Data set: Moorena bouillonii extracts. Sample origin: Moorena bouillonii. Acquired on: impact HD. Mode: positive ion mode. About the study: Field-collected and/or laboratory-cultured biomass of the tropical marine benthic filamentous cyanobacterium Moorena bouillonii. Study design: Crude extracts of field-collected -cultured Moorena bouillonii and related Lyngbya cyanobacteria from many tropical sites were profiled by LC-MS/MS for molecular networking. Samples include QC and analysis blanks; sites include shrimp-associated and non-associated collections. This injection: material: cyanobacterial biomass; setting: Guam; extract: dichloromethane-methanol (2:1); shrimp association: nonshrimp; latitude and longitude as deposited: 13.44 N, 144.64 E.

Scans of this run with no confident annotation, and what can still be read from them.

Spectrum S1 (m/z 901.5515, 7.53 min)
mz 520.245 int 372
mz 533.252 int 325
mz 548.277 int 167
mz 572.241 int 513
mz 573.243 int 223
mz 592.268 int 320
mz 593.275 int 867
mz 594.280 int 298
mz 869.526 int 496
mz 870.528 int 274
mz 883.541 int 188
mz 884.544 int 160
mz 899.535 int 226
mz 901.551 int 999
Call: Losses from the precursor: H2O to 883.541, CH4O to 869.526.

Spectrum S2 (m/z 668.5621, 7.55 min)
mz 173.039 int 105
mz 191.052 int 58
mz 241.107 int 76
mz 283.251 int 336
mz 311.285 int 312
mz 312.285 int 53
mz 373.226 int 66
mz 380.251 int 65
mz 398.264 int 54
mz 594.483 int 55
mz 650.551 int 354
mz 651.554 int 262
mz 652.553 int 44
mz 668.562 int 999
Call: Losses from the precursor: H2O to 650.551.

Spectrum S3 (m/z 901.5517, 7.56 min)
mz 520.245 int 362 label C29H34N3O6+
mz 533.254 int 390
mz 548.277 int 171
mz 572.241 int 459
mz 573.248 int 189
mz 592.268 int 330 label C37H38NO6+
mz 593.274 int 853 label C35H37N4O5+
mz 594.280 int 306
mz 625.266 int 299 label C35H37N4O7+
mz 869.528 int 484
mz 870.534 int 283
mz 883.540 int 149 label C55H71N4O6+ (H2O lost)
mz 899.533 int 244
mz 901.552 int 999 label C55H73N4O7+ precursor
Call: Tentative composition C55H73N4O7+. The call may need more than this one scan. (p = 0.53).
Ranked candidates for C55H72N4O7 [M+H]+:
  C=Cc1c(C)c2cc3nc(c4c5[nH]c(cc6nc(cc1[nH]2)C(C=O)=C6CC)c(C)c5C(=O)C4(O)C(=O)OC)C(CCC(=O)OCC=C(C)CCCC(C)CCCC(C)CCCC(C)C)C3C 23%
  other 77%
